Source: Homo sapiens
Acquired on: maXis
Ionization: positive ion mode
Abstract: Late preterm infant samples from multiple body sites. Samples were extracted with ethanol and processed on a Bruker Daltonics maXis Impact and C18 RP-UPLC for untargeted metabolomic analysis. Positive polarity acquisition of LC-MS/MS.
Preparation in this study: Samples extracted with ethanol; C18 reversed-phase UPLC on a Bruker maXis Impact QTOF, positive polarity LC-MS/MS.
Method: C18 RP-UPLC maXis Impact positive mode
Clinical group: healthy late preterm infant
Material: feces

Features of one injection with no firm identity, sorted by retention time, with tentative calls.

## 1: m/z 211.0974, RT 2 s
peak(105.033, 100) <C7H5O+ benzoyl>
peak(149.059, 51) <C9H9O2+ (piece *CCOC(=O)c1ccccc1)>
peak(95.048, 11) <C6H7O+ loss of C5H8O3>
peak(77.039, 6) <C6H5+ phenyl>
peak(106.037, 5)
peak(150.064, 3)
What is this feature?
[M+H]+ of C11H14O4, probably 2-(2-Hydroxyethoxy)ethyl benzoate, O=C(OCCOCCO)c1ccccc1. Confidence 0.75.
Possible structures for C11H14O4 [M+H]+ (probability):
- 2-(2-Hydroxyethoxy)ethyl benzoate, O=C(OCCOCCO)c1ccccc1: 75%
- none of these: 25%

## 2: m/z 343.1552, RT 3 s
peak(105.033, 100) <C7H5O+>
peak(163.075, 82) <C10H11O2+ loss of C10H12O3>
peak(106.037, 12)
peak(164.079, 10)
peak(149.061, 4)
peak(212.983, 2)
peak(215.024, 2)
Identity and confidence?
[M+H]+ of C20H22O5; best candidate, uncertain: Di(propylene glycol) dibenzoate, CC(COCC(C)OC(=O)c1ccccc1)OC(=O)c1ccccc1. Likely class: Benzene and substituted derivatives. Confidence 0.60.
Possible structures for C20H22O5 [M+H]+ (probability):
- Di(propylene glycol) dibenzoate, CC(COCC(C)OC(=O)c1ccccc1)OC(=O)c1ccccc1: 60%
- 2-(2-benzoyloxypropoxy)propyl benzoate, CC(COC(=O)c1ccccc1)OCC(C)OC(=O)c1ccccc1: 11%
- 3-(3-benzoyloxypropoxy)propyl benzoate, O=C(OCCCOCCCOC(=O)c1ccccc1)c1ccccc1: 10%
- 2-(1-benzoyloxypropan-2-yloxy)propyl benzoate, CC(COC(=O)c1ccccc1)OC(C)COC(=O)c1ccccc1: 9%
- none of these: 10%

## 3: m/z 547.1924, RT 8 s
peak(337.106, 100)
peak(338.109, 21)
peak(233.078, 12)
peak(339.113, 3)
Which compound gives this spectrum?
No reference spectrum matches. Ranked ion formulas (unconfirmed): C26H31N2O11+ (100% of fragment height).

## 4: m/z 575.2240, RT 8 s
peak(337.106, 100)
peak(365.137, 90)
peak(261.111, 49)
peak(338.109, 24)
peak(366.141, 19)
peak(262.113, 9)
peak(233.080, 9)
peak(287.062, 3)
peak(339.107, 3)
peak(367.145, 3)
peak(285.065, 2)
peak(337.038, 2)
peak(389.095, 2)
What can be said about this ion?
C31H36NaO9+; most likely C31H36O9 as [M+Na]+. No structure assigned. Confidence 0.80.

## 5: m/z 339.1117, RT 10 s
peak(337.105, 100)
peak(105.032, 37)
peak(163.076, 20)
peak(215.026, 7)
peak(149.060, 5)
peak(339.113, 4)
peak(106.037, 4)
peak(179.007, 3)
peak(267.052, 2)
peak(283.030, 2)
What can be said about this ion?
[M+Na]+ of C18H18O5; best candidate, uncertain: Diethylene glycol dibenzoate, O=C(OCCOCCOC(=O)c1ccccc1)c1ccccc1. What was isolated is the M+2 isotope of that ion. Confidence 0.69.

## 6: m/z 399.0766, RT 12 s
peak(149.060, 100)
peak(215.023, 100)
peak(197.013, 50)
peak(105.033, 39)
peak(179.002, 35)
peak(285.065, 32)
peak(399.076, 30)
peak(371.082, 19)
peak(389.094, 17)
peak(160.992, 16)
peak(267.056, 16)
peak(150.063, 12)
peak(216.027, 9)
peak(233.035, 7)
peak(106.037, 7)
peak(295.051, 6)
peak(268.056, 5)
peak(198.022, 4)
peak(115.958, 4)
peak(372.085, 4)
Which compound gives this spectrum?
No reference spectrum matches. Ranked ion formulas (unconfirmed): C18H15N4O5S+ (93% of fragment height). Mass differences fit CO to 371.082.

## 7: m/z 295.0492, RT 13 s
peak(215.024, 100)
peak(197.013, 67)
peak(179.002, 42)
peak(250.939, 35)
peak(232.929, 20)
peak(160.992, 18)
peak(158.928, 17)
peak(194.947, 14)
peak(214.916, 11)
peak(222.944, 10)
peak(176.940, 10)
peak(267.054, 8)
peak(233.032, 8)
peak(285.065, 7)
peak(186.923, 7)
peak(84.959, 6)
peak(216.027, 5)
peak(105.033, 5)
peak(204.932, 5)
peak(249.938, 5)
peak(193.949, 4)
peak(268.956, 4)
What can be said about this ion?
Reads as metal adduct ion. Confidence 0.59.

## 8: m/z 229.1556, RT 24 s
peak(229.155, 100) <C11H21N2O3+ precursor>
peak(142.086, 92) <C7H12NO2+ loss of C4H9NO>
peak(149.058, 29)
peak(105.033, 29) <C7H5O+ loss of C4H16N2O2>
peak(70.063, 23) <C4H8N+ loss of C7H13NO3>
peak(184.062, 17)
peak(124.078, 10)
peak(167.068, 10)
peak(166.050, 10)
peak(114.057, 8) <C5H8NO2+ loss of C6H13NO>
peak(215.024, 8)
peak(143.089, 8)
peak(170.082, 5) <C8H12NO3+ loss of C3H9N>
peak(116.071, 5) <C5H10NO2+ loss of C6H11NO>
peak(227.140, 5)
peak(109.073, 5)
peak(126.091, 4) <C7H12NO+ loss of C4H9NO2>
peak(98.058, 4)
peak(128.033, 4) <C5H6NO3+ loss of C6H15N>
peak(137.056, 4)
peak(197.012, 4)
peak(114.087, 4)
What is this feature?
Ion formula C11H21N2O3+; adduct and structure open. A better scan would help confirm this. Confidence 0.97.
Possible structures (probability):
- Tmap, CC(C(=O)N1CCCC1C(=O)[O-])[N+](C)(C)C as [M]+: 30%
- C[N+](C)(C)CCC(=O)N1CCCC1C(=O)O as [M]+ (in silico): 3%
- none of these: 67%
